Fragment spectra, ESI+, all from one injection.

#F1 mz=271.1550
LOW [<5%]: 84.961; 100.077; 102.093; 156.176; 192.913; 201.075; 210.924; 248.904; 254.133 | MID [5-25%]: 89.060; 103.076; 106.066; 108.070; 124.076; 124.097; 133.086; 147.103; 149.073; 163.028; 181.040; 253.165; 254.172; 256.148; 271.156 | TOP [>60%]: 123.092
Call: Tentative composition C15H19N4O+. (p = 0.54). tR 128 s.
Assigned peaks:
  106.066: C7H8N+ (loss of C8H11N3O)
  123.092: C7H11N2+ (loss of C8H8N2O)
  124.076: C7H10NO+ (loss of C8H9N3)
  149.073: C8H9N2O+ (loss of C7H10N2)
  271.156: precursor
Structure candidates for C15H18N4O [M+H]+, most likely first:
  0.23 1,3-bis(5-amino-2-methylphenyl)urea, Cc1ccc(N)cc1NC(=O)Nc1cc(N)ccc1C
  0.07 1,3-bis(3-amino-4-methylphenyl)urea, Cc1ccc(NC(=O)Nc2ccc(C)c(N)c2)cc1N
  0.70 something else

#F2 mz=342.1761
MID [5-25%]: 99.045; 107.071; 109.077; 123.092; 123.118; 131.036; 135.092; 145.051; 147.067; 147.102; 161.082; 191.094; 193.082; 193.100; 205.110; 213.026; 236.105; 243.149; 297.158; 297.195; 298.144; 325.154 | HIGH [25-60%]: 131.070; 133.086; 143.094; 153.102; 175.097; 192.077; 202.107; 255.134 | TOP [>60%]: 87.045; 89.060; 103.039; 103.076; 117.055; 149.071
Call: Tentative composition C13H28NO9+. This scan alone may not settle the call. (p = 0.77). tR 128 s.
Assigned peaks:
  87.045: C4H7O2+
  89.060: C4H9O2+
  99.045: C5H7O2+
  103.039: C4H7O3+
  103.076: C5H11O2+
  107.071: C4H11O3+
  117.055: C5H9O3+
  123.118: C9H15+
  131.036: C5H7O4+
  131.070: C6H11O3+
  145.051: C6H9O4+ (loss of C7H19NO5)
  147.067: C6H11O4+ (loss of C7H17NO5)
  147.102: C7H15O3+ (loss of C6H13NO6)
  161.082: C7H13O4+ (loss of C6H15NO5)
  175.097: C8H15O4+ (loss of C5H13NO5)
  191.094: C8H15O5+ (loss of C5H13NO4)
  213.026: C5H9O9+ (loss of C8H19N)
  297.158: C12H25O8+ (loss of CH3NO)
  325.154: C13H25O9+ (loss of NH3)

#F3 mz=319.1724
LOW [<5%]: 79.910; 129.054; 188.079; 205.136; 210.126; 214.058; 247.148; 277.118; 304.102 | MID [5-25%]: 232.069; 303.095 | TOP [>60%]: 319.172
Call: The ion is C13H28NaO7+. This ion alone may not settle the call. tR 129 s.

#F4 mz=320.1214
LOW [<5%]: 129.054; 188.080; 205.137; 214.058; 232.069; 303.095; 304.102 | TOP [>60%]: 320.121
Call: C13H19N3NaO5+; most likely C13H19N3O5 as [M+Na]+. No structure assigned. (p = 0.87). tR 130 s.
Assigned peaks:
  188.080: C8H11N3NaO+ (loss of C5H8O4)
  214.058: C9H9N3NaO2+ (loss of C4H10O3)
  232.069: C9H11N3NaO3+ (loss of C4H8O2)
  303.095: C13H16N2NaO5+ (loss of NH3)
  320.121: precursor

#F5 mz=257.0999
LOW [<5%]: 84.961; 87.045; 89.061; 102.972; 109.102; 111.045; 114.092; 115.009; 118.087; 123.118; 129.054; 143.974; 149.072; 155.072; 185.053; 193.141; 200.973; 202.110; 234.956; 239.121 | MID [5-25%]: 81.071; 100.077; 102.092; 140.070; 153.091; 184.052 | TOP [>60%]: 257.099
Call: The ion is C10H18NaO6+. This ion alone may not settle the call. tR 131 s.

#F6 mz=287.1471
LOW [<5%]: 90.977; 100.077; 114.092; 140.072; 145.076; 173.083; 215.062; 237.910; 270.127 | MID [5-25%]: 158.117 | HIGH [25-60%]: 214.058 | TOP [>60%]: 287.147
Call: Tentative composition C13H20N4NaO2+. This ion alone may not settle the call. (p = 0.73). tR 132 s.
Assigned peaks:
  114.092: C6H12NO+ (loss of C7H8N3NaO)
  140.072: C7H10NO2+ (loss of C6H10N3Na)
  158.117: C8H16NO2+ (loss of C5H4N3Na)
  214.058: C9H9N3NaO2+ (loss of C4H11N)
  287.147: precursor

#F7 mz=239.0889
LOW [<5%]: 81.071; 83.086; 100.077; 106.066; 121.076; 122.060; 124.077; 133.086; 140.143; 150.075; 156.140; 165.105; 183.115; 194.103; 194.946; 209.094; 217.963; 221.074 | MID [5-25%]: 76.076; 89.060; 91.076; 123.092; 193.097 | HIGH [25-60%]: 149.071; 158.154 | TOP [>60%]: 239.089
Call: Tentative composition C10H16NaO5+. This ion alone may not settle the call. tR 133 s.

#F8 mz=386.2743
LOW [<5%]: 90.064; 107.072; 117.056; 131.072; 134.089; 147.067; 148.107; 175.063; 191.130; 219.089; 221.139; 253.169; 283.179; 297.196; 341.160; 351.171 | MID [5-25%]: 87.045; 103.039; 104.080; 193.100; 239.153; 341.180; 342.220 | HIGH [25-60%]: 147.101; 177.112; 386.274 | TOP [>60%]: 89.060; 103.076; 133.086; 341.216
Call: Tentative composition C17H40NO8+. (p = 0.59). tR 134 s.
Assigned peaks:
  87.045: C4H7O2+
  89.060: C4H9O2+
  103.039: C4H7O3+
  103.076: C5H11O2+
  131.072: C6H11O3+
  147.101: C7H15O3+
  177.112: C8H17O4+
  341.216: C15H33O8+ (loss of C2H7N)
  386.274: precursor

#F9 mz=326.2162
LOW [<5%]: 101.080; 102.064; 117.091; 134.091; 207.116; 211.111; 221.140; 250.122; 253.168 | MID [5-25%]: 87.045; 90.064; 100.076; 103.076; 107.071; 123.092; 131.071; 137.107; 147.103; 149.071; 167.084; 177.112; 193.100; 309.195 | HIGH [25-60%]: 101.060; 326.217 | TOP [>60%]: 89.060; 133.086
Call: C14H32NO7+; most likely C14H28O7 as [M+NH4]+. No structure assigned. This scan alone may not settle the call. (p = 0.82). tR 135 s.
Assigned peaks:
  87.045: C4H7O2+
  89.060: C4H9O2+
  101.060: C5H9O2+
  103.076: C5H11O2+
  107.071: C4H11O3+
  131.071: C6H11O3+ (loss of C8H21NO4)
  147.103: C7H15O3+ (loss of C7H17NO4)
  177.112: C8H17O4+ (loss of C6H15NO3)
  309.195: C14H29O7+ (loss of NH3)
  326.217: precursor
Structure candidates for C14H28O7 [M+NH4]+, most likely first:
  0.20 CCOC(=O)CCOCCOCCOCCOCCOC
  0.80 something else

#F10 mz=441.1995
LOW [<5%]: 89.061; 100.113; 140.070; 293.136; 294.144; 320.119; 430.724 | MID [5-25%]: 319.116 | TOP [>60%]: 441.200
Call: C23H26N6NaO2+; most likely C23H26N6O2 as [M+Na]+. No structure assigned. Class: Benzene and substituted derivatives. This ion alone may not settle the call. (p = 0.84). tR 136 s.
Assigned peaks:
  100.113: C6H14N+
  293.136: C15H18N4NaO+ (loss of C8H8N2O)
  441.200: precursor

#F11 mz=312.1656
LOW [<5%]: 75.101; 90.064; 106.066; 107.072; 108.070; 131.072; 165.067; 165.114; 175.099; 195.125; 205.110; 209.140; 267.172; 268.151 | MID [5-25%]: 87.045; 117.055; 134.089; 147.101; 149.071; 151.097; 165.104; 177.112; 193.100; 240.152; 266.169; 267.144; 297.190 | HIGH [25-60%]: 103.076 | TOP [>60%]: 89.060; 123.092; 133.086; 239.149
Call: Tentative composition C12H26NO8+. This ion alone may not settle the call. (p = 0.59). tR 136 s.
Assigned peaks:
  87.045: C4H7O2+
  89.060: C4H9O2+
  103.076: C5H11O2+
  117.055: C5H9O3+ (loss of C7H17NO5)
  131.072: C6H11O3+ (loss of C6H15NO5)
  147.101: C7H15O3+ (loss of C5H11NO5)
  151.097: C6H15O4+ (loss of C6H11NO4)
  177.112: C8H17O4+ (loss of C4H9NO4)
  205.110: C9H17O5+ (loss of C3H9NO3)
  239.149: C10H23O6+ (loss of C2H3NO2)
  267.144: C11H23O7+ (loss of CH3NO)

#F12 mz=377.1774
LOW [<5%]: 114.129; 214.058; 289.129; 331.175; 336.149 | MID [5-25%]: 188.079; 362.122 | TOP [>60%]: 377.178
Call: The ion is C15H30NaO9+. This ion alone may not settle the call. tR 136 s.

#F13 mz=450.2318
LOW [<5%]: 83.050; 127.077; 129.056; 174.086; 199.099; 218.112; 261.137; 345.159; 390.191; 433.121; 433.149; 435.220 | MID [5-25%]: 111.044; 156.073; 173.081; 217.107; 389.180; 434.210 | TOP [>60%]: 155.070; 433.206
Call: [M+NH4]+ of C20H32O10, probably 1,4,7,14,17,20-hexaoxacyclohexacosane-8,13,21,26-tetrone, O=C1CCCCC(=O)OCCOCCOC(=O)CCCCC(=O)OCCOCCO1. Class: Carboxylic acids and derivatives. (p = 0.74). tR 136 s.
Assigned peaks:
  111.044: C6H7O2+
  173.081: C8H13O4+
  217.107: C10H17O5+
  389.180: C18H29O9+ (loss of C2H7NO)
  433.206: C20H33O10+ (loss of NH3)
Structure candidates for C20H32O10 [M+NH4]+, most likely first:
  0.74 1,4,7,14,17,20-hexaoxacyclohexacosane-8,13,21,26-tetrone, O=C1CCCCC(=O)OCCOCCOC(=O)CCCCC(=O)OCCOCCO1
  0.26 something else

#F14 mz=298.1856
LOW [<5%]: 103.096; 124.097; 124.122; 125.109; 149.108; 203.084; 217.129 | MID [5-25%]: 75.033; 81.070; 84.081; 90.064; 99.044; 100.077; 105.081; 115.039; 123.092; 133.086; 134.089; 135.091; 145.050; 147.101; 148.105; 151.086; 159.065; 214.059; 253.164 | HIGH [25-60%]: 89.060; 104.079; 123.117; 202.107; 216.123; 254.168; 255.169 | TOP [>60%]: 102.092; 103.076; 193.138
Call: The ion is C12H28NO7+. This scan alone may not settle the call. (p = 0.94). tR 137 s.
Assigned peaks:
  81.070: C6H9+
  89.060: C4H9O2+
  99.044: C5H7O2+ (loss of C7H21NO5)
  103.076: C5H11O2+ (loss of C7H17NO5)
  115.039: C5H7O3+ (loss of C7H21NO4)
  123.117: C9H15+ (loss of C3H13NO7)
  145.050: C6H9O4+ (loss of C6H19NO3)
  147.101: C7H15O3+ (loss of C5H13NO4)
  159.065: C7H11O4+ (loss of C5H17NO3)
  202.107: C9H16NO4+ (loss of C3H12O3)
  216.123: C10H18NO4+ (loss of C2H10O3)
  253.164: C11H25O6+ (loss of CH3NO)

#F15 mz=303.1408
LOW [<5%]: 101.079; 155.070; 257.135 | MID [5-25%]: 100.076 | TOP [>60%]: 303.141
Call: The ion is C12H24NaO7+. This ion alone may not settle the call. tR 137 s.

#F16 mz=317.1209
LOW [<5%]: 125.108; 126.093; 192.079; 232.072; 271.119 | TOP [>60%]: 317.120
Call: C12H22NaO8+; most likely C12H22O8 as [M+Na]+. No structure assigned. This scan alone may not settle the call. (p = 0.73). tR 137 s.
Assigned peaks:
  271.119: C11H20NaO6+ (loss of CH2O2)
  317.120: precursor
Structure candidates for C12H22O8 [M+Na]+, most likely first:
  0.30 O=C(O)CCOCCOCCOCCOCCC(=O)O
  0.05 C=CC(=O)OCC(O)COCC(O)COCC(O)CO
  0.65 something else

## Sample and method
Organism: Homo sapiens
MS platform: Q Exactive
Preparation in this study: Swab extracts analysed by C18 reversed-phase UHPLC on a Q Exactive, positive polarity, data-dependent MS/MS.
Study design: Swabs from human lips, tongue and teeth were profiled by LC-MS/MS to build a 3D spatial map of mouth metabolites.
Material: mouth swab
Method: C18 RP-UHPLC, Q Exactive, positive mode
Data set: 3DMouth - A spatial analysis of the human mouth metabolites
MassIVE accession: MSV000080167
